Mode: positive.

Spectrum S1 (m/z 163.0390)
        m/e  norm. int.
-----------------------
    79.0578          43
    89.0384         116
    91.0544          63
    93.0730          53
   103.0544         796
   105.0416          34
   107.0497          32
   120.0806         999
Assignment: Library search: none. No formula scored well. Mass differences fit C2H2O3 to 89.0384. Small ions: 103.0544 C8H7+, 91.0544 C7H7+, 89.0384 C7H5+. Observed at 0.6 min.

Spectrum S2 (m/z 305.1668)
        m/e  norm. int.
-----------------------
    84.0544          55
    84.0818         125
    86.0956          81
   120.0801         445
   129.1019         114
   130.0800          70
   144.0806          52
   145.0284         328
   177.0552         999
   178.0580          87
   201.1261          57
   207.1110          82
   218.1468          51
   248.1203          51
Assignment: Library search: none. No formula scored well. Small ions: 144.0806 C10H10N+, 86.0956 C5H12N+, 84.0818 C5H10N+. Observed at 2.7 min.

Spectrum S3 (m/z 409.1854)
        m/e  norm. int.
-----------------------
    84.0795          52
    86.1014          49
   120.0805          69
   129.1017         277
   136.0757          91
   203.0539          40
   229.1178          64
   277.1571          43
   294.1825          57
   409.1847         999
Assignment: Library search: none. Formula candidates: C22H25N4O4+ (91% of fragment height). Small ions: 120.0805 C8H10N+, 84.0795 C5H10N+. Observed at 2.7 min.

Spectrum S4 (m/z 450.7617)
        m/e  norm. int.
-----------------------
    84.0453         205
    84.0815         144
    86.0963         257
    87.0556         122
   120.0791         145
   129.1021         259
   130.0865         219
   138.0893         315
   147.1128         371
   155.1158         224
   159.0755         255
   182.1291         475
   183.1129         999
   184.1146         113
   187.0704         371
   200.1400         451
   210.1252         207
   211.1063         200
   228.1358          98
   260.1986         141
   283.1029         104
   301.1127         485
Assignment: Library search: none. No formula scored well. Small ions: 87.0556 C3H7N2O+, 86.0963 C5H12N+, 84.0815 C5H10N+, 84.0453 C4H6NO+. Observed at 3.0 min.

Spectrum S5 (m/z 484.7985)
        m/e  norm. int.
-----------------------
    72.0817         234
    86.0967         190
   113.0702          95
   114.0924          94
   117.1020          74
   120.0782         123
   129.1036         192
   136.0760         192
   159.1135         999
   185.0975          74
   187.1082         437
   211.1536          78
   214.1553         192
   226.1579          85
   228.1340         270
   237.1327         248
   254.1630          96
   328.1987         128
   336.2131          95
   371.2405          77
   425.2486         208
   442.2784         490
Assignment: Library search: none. No formula scored well. Small ions: 117.1020 C5H13N2O+, 114.0924 C6H12NO+, 86.0967 C5H12N+, 72.0817 C4H10N+. Observed at 3.3 min.

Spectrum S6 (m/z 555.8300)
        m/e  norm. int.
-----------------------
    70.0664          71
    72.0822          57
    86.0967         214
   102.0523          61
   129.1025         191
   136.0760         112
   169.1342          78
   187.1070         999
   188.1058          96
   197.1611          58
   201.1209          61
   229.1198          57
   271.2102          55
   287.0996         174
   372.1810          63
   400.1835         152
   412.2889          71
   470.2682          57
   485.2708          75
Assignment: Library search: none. No formula scored well. Small ions: 86.0967 C5H12N+, 70.0664 C4H8N+. Observed at 3.5 min.

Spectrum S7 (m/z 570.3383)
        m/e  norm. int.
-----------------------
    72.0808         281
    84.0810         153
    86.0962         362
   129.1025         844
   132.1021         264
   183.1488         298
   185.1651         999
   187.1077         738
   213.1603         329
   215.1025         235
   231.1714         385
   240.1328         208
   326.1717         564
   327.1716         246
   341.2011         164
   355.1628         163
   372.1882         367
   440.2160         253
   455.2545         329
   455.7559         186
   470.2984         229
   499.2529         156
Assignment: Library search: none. No formula scored well. Small ions: 86.0962 C5H12N+, 84.0810 C5H10N+, 72.0808 C4H10N+. Observed at 3.7 min.

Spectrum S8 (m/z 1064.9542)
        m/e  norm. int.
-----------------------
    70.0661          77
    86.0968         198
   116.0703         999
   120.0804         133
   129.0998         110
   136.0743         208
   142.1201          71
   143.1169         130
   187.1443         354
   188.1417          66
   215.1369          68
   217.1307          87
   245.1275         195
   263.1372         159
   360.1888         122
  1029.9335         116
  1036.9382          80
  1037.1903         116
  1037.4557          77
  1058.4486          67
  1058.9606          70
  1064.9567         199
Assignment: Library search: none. No formula scored well. Small ions: 120.0804 C8H10N+, 116.0703 C5H10NO2+, 86.0968 C5H12N+, 70.0661 C4H8N+. Observed at 4.5 min.

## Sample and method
Organism or sample type: Solanum tuberosum
Acquired on: maXis
Preparation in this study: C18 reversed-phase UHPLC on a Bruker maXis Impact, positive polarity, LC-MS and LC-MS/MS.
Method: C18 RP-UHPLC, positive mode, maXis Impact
Project: Food potato 2018
Keywords: Food, potato
